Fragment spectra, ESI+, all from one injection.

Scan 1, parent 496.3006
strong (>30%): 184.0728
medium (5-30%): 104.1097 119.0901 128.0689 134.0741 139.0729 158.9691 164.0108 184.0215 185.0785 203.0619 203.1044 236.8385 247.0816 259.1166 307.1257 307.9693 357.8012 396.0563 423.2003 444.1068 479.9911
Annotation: Tentatively the lipid PC 15:0 (C23H46NO8P, [M+H]+). Estimated probability 0.58. RT = 324 s.
Peak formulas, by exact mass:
  203.1044 C13H15O2+
  164.0108 C4H7NO4P+
  158.9691 CH4O7P+
  128.0689 C6H10NO2+

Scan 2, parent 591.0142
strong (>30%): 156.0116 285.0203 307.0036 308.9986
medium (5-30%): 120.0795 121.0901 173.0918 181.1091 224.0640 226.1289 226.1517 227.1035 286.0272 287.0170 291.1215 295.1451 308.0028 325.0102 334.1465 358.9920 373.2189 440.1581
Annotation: Composition C20H18Cl2N8NaO4S2+; not identified further. This scan alone may not settle the call. Estimated probability 0.95. RT = 166 s.
Peak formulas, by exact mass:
  120.0795 C8H10N+

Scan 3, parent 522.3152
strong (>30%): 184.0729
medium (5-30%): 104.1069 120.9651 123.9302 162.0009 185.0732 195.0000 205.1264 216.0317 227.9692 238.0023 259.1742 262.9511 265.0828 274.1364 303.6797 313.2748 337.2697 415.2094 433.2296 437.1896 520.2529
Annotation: Ion formula probably C25H49NO8P+. This scan alone may not settle the call. Estimated probability 0.76. RT = 344 s.
Peak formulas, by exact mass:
  313.2748 C19H37O3+
  265.0828 C10H18O6P+
  104.1069 C5H14NO+

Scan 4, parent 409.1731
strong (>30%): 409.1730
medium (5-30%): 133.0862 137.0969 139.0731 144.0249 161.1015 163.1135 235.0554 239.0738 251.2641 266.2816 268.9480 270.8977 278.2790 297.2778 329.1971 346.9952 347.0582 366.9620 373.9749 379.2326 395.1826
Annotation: Ion formula probably C21H26N2NaO5+. Another ion of the same compound would help confirm this. RT = 288 s

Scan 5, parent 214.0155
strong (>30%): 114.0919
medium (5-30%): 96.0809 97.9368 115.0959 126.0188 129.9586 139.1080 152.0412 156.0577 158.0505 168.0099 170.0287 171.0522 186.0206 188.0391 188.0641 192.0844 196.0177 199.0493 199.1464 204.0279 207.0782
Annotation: Mass differences fit CO to 186.0206. Low-mass fragments fit 126.0188 C5H4NO3+. RT = 61 s

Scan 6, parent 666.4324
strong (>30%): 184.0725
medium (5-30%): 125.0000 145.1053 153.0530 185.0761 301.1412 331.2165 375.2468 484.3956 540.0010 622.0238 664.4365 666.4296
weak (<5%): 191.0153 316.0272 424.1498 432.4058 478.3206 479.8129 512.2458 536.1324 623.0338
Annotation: Ion C33H65NO10P+, likely [M+H]+ of C33H64NO10P; structure open. Class: Glycerophospholipids. Estimated probability 0.72. RT = 416 s.
Peak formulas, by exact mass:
  666.4296 C33H65NO10P+ precursor
  484.3956 C28H54NO5+ (C5H11O5P lost)
  432.4058 C25H54NO4+
  153.0530 C8H9O3+
  125.0000 C2H6O4P+

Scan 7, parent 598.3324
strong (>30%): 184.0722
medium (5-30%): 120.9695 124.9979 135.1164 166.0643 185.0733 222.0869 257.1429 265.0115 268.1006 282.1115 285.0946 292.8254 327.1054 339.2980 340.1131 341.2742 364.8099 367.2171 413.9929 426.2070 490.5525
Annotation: Ion formula probably C27H53NO11P+. Another ion of the same compound would help confirm this. Estimated probability 0.56. RT = 349 s.
Peak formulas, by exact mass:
  340.1131 C12H23NO8P+
  327.1054 C15H19O8+
  285.0946 C13H17O7+
  268.1006 C9H18NO8+
  222.0869 C8H17NO4P+
  166.0643 C12H8N+
  135.1164 C10H15+
  120.9695 C2H2O4P+

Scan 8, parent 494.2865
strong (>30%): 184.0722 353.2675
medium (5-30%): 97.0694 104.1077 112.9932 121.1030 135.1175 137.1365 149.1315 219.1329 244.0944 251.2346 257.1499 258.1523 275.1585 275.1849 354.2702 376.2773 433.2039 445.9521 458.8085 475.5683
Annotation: Ion formula probably C23H45NO8P+. Class: Glycerophospholipids. Estimated probability 0.83. RT = 365 s.
Peak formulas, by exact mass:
  353.2675 C21H37O4+ (C2H8NO4P lost)
  275.1849 C14H27O5+
  257.1499 C10H26O5P+
  251.2346 C17H31O+
  149.1315 C11H17+
  135.1175 C10H15+
  104.1077 C5H14NO+

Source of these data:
Species: Homo sapiens
Acquired on: maXis
Sample: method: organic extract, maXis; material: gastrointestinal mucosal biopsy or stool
Data set: Human dataset
